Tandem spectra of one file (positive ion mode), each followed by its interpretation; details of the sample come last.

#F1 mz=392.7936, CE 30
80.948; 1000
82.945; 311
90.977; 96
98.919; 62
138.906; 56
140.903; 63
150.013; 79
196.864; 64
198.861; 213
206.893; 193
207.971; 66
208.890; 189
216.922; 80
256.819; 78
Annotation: Likely inorganic or metal-containing ion. Retention time: 1.3 min.

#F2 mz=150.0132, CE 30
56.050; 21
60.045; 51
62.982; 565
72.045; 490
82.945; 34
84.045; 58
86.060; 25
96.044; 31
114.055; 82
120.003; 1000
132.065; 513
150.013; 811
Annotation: Mass differences fit CH2O to 120.003. Retention time: 1.3 min.

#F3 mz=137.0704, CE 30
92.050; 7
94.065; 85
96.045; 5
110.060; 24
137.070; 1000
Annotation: Likely 1-Methylnicotinamide, C[n+]1cccc(C(N)=O)c1 (C7H9N2O, [M]+). Retention time: 1.4 min.
Candidates for C7H9N2O [M]+, with the chance of each: 1-Methylnicotinamide, C[n+]1cccc(C(N)=O)c1: 88%; not listed: 12%
Peaks: 137.070: precursor; 110.060: C6H8NO+ (HCN lost); 96.045: C5H6NO+ (C2H3N lost); 94.065: C6H8N+ (HNCO lost); 92.050: C6H6N+ (CH3NO lost)

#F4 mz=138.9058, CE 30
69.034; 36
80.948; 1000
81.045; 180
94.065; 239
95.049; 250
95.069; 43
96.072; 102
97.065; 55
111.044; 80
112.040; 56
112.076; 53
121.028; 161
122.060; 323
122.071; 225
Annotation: No confident match or formula. Retention time: 1.4 min.

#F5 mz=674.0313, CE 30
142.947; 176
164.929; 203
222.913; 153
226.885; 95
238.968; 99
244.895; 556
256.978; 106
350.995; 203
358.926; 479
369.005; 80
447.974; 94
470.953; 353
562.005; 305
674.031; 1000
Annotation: Likely inorganic or metal-containing ion. Retention time: 1.5 min.

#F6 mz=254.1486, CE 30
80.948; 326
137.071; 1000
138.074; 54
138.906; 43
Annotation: Ion formula probably C12H20N3O3+. Retention time: 1.4 min.
Peaks: 137.071: C7H9N2O+

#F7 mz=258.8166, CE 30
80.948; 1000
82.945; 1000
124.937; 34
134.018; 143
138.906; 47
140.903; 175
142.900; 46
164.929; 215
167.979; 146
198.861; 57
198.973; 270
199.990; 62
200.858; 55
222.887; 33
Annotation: Likely inorganic or metal-containing ion. Retention time: 1.3 min.

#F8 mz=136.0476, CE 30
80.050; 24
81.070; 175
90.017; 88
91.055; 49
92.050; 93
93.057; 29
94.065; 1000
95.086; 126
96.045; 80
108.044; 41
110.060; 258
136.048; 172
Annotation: Ion formula probably C4H7N3NaO+. This ion alone may not settle the call. Retention time: 1.5 min.

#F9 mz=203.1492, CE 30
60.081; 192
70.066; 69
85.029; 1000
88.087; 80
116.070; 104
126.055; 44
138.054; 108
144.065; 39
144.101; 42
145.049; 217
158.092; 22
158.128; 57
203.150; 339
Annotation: Ion C8H19N4O2+, likely [M+H]+ of C8H18N4O2; structure open. Likely class: Carboxylic acids and derivatives. Retention time: 1.4 min.
Candidates for C8H18N4O2 [M+H]+, with the chance of each: Symmetric dimethylarginine, CN=C(NC)NCCCC(N)C(=O)O: 21%; not listed: 79%
Peaks: 203.150: precursor; 158.128: C7H16N3O+ (CH3NO lost); 144.101: C7H14NO2+ (CH5N3 lost); 116.070: C5H10NO2+ (C3H9N3 lost); 88.087: C3H10N3+; 85.029: C4H5O2+; 70.066: C4H8N+; 60.081: C3H10N+

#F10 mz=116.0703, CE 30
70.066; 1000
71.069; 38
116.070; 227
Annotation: [M+H]+ of C5H9NO2; probably Proline, O=C(O)C1CCCN1 or a near isomer. Likely class: Carboxylic acids and derivatives. Retention time: 1.4 min.
Candidates for C5H9NO2 [M+H]+, with the chance of each: Proline, O=C(O)C1CCCN1: 46%; not listed: 54%
Peaks: 116.070: precursor; 70.066: C4H8N+ (CH2O2 lost)

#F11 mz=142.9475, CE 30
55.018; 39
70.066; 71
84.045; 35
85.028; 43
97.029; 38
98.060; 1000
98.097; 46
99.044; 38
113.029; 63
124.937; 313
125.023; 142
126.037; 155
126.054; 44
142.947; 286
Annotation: Mass differences fit H2O to 124.937. Retention time: 1.4 min.

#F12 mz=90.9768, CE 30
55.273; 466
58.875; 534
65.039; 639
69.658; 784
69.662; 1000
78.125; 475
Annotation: Likely siloxane background ion. A better scan would help confirm this. Retention time: 1.3 min.

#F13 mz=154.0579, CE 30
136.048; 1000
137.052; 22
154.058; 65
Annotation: Likely Creatine, CN(CC(=O)O)C(=N)N (C4H9N3O2, [M+Na]+). Retention time: 1.4 min.
Candidates for C4H9N3O2 [M+Na]+, with the chance of each: Creatine, CN(CC(=O)O)C(=N)N: 78%; 2-carbamimidamidopropanoic acid, CC(NC(=N)N)C(=O)O: 5%; not listed: 17%
Peaks: 154.058: precursor; 136.048: C4H7N3NaO+ (H2O lost)

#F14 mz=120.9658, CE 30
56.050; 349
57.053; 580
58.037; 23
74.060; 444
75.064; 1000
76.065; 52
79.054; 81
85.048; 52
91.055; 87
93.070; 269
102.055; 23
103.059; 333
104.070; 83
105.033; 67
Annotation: Not annotated. Retention time: 1.3 min.

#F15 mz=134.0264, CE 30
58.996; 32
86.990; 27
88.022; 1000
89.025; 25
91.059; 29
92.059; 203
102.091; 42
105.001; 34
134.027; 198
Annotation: Likely Thiazolidine-4-carboxylic acid, O=C(O)C1CSCN1 (C4H7NO2S, [M+H]+). Retention time: 1.4 min.
Candidates for C4H7NO2S [M+H]+, with the chance of each: Thiazolidine-4-carboxylic acid, O=C(O)C1CSCN1: 82%; not listed: 18%
Peaks: 134.027: precursor; 88.022: C3H6NS+ (CH2O2 lost)

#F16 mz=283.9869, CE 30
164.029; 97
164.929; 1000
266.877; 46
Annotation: Likely inorganic or metal-containing ion. Retention time: 1.3 min.

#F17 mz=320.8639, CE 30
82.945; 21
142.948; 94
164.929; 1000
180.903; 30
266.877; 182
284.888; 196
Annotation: Likely inorganic or metal-containing ion. Retention time: 1.4 min.

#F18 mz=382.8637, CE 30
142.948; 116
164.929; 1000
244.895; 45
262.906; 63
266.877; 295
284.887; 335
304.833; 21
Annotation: Likely inorganic or metal-containing ion. Retention time: 1.4 min.

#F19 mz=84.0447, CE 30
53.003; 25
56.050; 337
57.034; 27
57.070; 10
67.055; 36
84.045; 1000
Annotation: Mass differences fit CO to 56.050. Fragments with one fitting formula: 57.034 C3H5O+. The spectrum may be mixed. Retention time: 1.3 min.

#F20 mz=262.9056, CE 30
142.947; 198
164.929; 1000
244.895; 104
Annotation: Likely inorganic or metal-containing ion. Retention time: 1.3 min.

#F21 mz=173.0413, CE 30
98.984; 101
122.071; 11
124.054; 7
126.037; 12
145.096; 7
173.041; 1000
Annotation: The ion is C3H5N6O3+. May be an in-source fragment. Retention time: 1.4 min.

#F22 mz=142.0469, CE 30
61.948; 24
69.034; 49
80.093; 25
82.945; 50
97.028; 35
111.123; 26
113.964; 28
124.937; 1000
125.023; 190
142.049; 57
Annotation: The ion is C4H9NNaO3+. This ion alone may not settle the call. Some main peaks are unassigned, so the spectrum may be mixed. Retention time: 1.4 min.

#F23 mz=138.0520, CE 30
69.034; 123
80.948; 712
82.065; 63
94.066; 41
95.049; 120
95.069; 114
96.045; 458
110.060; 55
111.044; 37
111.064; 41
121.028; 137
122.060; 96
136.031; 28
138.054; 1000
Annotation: Fragments with one fitting formula: 96.045 C5H6NO+, 82.065 C5H8N+. Retention time: 1.4 min.

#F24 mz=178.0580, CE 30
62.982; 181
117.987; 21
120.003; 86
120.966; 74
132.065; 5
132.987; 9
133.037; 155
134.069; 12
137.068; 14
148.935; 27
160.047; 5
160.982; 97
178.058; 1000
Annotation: The ion is C6H9N3NaO2+. Retention time: 1.3 min.

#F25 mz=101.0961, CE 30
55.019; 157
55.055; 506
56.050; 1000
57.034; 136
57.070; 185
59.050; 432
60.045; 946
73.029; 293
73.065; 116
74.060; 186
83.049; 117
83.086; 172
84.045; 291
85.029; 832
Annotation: The ion is C6H13O+. Some main peaks are unassigned, so the spectrum may be mixed. Retention time: 1.4 min.

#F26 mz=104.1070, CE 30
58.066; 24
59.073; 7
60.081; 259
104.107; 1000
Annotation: [M]+ of C5H14NO; best candidate, uncertain: Choline, C[N+](C)(C)CCO. Likely class: Organonitrogen compounds. Retention time: 1.3 min.
Candidates for C5H14NO [M]+, with the chance of each: Choline, C[N+](C)(C)CCO: 69%; not listed: 31%
Peaks: 104.107: precursor; 60.081: C3H10N+ (C2H4O lost); 58.066: C3H8N+ (C2H6O lost)

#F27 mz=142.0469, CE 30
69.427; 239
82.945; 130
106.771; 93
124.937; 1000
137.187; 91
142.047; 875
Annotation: The ion is C4H9NNaO3+. This ion alone may not settle the call. Some main peaks are unassigned, so the spectrum may be mixed. Retention time: 1.3 min.

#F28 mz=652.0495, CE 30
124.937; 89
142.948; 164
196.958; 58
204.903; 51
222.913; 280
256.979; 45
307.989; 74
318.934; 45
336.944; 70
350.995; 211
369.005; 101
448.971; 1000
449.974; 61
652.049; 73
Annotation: Likely inorganic or metal-containing ion. Retention time: 1.4 min.

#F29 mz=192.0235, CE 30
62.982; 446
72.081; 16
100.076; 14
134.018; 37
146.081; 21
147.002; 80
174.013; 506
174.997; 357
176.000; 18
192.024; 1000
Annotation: Mass differences fit NH3 to 174.997, H2O to 174.013, CH3NO to 147.002, C5H7NO3 to 62.982. Retention time: 1.3 min.

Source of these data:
Sample origin: Homo sapiens
Time: 72 h pyruvate deprivation
Method: positive mode, HSS T3 reversed phase
Treatment: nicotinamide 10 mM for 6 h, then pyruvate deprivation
Strain: RKO
Material: colorectal cancer cells
This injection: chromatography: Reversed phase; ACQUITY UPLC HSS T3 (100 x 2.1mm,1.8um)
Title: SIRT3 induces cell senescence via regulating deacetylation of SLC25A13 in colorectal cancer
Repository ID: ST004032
